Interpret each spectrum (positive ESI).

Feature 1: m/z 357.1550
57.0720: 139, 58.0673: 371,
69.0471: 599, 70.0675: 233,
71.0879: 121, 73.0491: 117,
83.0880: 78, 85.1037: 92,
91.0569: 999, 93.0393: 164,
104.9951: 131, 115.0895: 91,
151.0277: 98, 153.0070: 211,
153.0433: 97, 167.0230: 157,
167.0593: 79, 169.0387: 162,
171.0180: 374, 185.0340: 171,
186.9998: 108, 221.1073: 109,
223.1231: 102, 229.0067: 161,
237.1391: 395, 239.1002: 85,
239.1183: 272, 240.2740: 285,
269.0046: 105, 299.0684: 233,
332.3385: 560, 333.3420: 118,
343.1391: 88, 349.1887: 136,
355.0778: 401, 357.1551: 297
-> Probably not a sample metabolite as such: calcium adduct ion, CaC11H29N2O8+. Confidence 0.55. Eluted at 19.0 min.

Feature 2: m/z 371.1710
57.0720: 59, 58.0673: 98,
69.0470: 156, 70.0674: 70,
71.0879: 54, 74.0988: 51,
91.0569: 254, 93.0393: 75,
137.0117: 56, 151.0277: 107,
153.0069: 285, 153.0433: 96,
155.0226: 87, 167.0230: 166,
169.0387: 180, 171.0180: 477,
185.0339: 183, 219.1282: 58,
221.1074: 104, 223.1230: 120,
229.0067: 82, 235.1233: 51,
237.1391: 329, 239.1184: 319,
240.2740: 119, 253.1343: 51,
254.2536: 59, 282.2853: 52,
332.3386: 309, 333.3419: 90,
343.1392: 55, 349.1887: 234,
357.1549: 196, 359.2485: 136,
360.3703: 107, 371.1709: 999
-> Probably not a sample metabolite as such: calcium adduct ion, CaC12H31N2O8+. Confidence 0.54. Eluted at 20.4 min.

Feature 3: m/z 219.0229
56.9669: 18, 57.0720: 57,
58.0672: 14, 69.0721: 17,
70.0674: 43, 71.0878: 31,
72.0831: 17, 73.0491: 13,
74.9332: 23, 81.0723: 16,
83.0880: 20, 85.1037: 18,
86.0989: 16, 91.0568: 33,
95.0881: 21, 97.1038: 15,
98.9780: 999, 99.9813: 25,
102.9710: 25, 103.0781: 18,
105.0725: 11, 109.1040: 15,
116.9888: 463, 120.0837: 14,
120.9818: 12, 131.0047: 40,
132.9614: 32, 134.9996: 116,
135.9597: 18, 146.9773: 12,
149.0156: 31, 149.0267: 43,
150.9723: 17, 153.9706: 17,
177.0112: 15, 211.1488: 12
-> Formula candidates: C10H7N2O2S+ (score 0.29, explains 34%). Eluted at 20.7 min.

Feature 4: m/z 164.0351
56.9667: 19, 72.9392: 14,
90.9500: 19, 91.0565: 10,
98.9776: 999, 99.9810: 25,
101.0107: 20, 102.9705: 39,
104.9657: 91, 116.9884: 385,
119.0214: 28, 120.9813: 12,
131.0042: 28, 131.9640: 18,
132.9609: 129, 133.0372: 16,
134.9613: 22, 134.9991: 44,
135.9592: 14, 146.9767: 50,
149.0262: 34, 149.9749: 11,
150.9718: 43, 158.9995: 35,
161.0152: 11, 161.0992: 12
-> Reads as inorganic or metal-containing ion. Confidence 0.65. Eluted at 20.8 min.

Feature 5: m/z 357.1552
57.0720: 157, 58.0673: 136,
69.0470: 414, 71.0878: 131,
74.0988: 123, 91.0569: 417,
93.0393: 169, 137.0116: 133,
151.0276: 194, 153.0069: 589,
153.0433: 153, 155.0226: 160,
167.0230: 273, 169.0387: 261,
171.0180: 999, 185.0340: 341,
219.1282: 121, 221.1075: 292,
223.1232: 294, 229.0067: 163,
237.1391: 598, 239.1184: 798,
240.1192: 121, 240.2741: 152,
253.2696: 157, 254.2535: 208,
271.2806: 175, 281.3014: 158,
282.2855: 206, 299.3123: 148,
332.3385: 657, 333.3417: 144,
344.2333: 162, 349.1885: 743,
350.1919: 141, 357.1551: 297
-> Probably not a sample metabolite as such: calcium adduct ion, CaC11H29N2O8+. Confidence 0.55. Eluted at 20.4 min.

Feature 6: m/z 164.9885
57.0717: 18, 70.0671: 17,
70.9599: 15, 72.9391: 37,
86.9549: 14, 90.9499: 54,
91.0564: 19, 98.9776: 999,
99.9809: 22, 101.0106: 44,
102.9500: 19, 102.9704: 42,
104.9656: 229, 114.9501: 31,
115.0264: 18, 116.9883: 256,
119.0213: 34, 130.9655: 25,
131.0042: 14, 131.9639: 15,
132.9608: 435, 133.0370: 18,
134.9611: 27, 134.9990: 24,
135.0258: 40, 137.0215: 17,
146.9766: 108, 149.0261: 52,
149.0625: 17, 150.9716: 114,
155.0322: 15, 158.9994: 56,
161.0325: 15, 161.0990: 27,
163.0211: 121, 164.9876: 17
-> Reads as inorganic or metal-containing ion. Confidence 0.80. Eluted at 21.1 min.

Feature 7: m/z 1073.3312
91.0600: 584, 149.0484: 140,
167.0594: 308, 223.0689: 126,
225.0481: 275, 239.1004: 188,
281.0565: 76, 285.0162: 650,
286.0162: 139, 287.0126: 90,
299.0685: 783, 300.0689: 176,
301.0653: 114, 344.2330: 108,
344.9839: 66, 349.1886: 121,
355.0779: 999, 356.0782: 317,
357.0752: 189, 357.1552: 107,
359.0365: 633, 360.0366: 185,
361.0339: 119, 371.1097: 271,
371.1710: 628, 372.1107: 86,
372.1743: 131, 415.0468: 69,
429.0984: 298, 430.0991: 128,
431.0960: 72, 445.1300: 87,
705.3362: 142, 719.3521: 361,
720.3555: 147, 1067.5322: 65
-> Reads as siloxane background ion. Confidence 0.95. Eluted at 20.0 min.

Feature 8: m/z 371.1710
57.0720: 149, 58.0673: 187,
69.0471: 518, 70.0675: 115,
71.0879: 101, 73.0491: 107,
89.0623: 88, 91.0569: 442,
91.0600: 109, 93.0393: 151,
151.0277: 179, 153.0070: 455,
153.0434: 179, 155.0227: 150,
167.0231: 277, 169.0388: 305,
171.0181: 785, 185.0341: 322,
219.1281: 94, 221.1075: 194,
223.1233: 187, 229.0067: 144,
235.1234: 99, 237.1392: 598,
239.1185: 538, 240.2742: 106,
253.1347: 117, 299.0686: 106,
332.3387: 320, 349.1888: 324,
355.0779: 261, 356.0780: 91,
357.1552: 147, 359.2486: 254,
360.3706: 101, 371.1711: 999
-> Probably not a sample metabolite as such: calcium adduct ion, CaC12H31N2O8+. Confidence 0.54. Eluted at 20.0 min.

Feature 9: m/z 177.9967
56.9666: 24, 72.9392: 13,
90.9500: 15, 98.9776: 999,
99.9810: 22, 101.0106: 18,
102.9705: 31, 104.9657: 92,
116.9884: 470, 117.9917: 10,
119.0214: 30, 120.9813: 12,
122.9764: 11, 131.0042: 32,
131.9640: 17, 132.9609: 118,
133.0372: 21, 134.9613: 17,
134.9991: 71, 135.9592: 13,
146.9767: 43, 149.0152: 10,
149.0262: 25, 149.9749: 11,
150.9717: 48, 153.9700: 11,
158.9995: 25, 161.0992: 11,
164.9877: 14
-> Reads as inorganic or metal-containing ion. Confidence 0.80. Eluted at 20.8 min.

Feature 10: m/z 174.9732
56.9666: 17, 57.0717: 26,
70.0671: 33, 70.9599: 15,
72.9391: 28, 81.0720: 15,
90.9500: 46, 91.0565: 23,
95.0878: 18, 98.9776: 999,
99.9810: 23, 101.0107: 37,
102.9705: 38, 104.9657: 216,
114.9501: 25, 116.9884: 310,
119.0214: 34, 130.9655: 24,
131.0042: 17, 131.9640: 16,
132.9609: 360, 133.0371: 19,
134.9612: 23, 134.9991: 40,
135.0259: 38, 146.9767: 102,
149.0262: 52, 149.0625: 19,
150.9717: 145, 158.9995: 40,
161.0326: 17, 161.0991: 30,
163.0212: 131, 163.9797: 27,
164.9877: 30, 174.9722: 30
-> Probably not a sample metabolite as such: chromium adduct ion, CrC3H8N2OCl+. Confidence 0.51. Eluted at 21.0 min.

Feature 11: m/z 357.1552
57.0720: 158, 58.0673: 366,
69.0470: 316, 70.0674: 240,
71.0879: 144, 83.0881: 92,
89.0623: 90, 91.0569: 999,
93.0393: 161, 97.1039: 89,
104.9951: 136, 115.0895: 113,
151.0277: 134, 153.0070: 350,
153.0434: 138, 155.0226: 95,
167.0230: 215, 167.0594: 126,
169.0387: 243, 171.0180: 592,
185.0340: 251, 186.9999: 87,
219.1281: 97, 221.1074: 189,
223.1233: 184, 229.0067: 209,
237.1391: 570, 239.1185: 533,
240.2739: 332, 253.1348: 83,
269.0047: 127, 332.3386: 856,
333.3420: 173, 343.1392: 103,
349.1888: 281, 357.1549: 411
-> Probably not a sample metabolite as such: calcium adduct ion, CaC11H29N2O8+. Confidence 0.55. Eluted at 19.7 min.

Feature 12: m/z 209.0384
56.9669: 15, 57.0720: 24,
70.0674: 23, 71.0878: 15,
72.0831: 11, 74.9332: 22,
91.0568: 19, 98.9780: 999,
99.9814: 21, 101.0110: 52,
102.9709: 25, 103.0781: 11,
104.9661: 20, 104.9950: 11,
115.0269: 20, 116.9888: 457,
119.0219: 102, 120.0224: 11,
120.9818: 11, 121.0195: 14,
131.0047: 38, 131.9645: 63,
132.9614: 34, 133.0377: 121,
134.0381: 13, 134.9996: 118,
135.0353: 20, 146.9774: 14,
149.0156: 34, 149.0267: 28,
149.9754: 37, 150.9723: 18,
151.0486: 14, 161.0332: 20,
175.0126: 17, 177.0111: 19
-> Formula candidates: C9H9N2O2S+ (score 0.31, explains 34%). Eluted at 20.6 min.

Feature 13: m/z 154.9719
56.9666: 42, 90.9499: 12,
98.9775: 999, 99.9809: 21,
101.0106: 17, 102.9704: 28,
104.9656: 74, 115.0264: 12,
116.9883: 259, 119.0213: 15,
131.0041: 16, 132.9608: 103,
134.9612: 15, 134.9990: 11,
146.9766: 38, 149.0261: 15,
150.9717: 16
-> Reads as inorganic or metal-containing ion. Confidence 0.65. Eluted at 20.8 min.

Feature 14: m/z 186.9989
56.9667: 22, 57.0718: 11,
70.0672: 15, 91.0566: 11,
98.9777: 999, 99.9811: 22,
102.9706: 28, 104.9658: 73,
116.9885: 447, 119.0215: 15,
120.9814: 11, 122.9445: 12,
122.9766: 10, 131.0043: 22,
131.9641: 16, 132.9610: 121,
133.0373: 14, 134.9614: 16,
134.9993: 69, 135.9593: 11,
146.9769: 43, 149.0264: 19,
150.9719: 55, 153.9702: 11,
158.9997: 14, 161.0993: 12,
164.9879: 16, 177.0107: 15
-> Reads as inorganic or metal-containing ion. Confidence 0.65. Eluted at 20.8 min.

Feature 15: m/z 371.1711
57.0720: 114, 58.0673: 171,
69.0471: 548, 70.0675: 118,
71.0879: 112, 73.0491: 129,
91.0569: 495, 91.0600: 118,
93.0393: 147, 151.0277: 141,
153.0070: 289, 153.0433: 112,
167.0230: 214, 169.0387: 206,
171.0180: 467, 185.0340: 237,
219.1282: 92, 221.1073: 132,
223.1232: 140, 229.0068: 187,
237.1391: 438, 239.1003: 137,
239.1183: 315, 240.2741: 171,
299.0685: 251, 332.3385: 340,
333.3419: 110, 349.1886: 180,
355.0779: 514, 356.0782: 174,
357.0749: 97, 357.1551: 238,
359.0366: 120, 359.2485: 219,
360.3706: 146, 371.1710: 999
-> Probably not a sample metabolite as such: calcium adduct ion, CaC12H31N2O8+. Confidence 0.54. Eluted at 19.0 min.

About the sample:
Organism: Buttiauxella noackiae
MS platform: Q Exactive
Study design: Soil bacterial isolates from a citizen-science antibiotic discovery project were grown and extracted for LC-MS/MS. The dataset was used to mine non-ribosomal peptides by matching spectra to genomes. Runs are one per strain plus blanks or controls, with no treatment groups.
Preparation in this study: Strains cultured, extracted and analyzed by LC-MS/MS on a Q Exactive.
Run details: strain: NSW 11
Dataset: Tiny Earth JGI strains Batch 1
